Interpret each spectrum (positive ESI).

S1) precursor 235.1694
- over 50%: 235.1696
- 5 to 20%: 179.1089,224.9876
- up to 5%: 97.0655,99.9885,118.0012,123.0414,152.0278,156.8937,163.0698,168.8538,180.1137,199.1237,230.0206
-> C15H23O2+; most likely C15H22O2 as [M+H]+. No structure assigned. It comes off at 4.6 min.

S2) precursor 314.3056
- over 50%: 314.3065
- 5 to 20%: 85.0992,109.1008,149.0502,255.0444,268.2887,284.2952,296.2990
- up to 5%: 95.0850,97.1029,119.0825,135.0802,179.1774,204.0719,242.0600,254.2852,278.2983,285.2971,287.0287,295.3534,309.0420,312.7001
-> Ion formula probably C19H40NO2+. It comes off at 4.6 min.

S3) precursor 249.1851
- over 50%: 249.1841 [C16H25O2+ precursor]
- 20 to 50%: 193.1229 [C12H17O2+ loss of C4H8]
- up to 5%: 82.9447,86.9857,105.0685 [C8H9+],114.9549,133.0628,137.0654,186.9870,191.1022,193.0942,194.1272,202.9833,207.1152,212.0403,235.0415,236.0736,246.1290
-> C16H25O2+; most likely C16H24O2 as [M+H]+. No structure assigned. It comes off at 4.7 min.
Ranked candidates for C16H24O2 [M+H]+: 14% 1,3-dimethoxy-2-(3-methylbut-2-enyl)-5-propylbenzene, CCCc1cc(OC)c(CC=C(C)C)c(OC)c1; 5% 1,4-dimethoxy-2,3,5-trimethyl-6-(3-methylbut-2-enyl)benzene, COc1c(C)c(C)c(OC)c(CC=C(C)C)c1C; 4% 3',5'-Bis(tert-butyl)-4'-hydroxyacetophenone, CC(=O)c1cc(C(C)(C)C)c(O)c(C(C)(C)C)c1; 77% other

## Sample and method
Source given for the study: Homo sapiens
Instrument: maXis
Study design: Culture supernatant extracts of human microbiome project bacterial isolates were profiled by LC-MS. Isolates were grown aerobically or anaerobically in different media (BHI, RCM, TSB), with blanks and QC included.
Sample metadata: setting: anaerobic; extract: SPE, 100% methanol elution; method: C18 reverse phase, positive ESI, maXis Impact HD; material: culture supernatant; strain: Prevotella sp. F0295; medium: reinforced clostridial medium
Dataset: HMP cultures full set
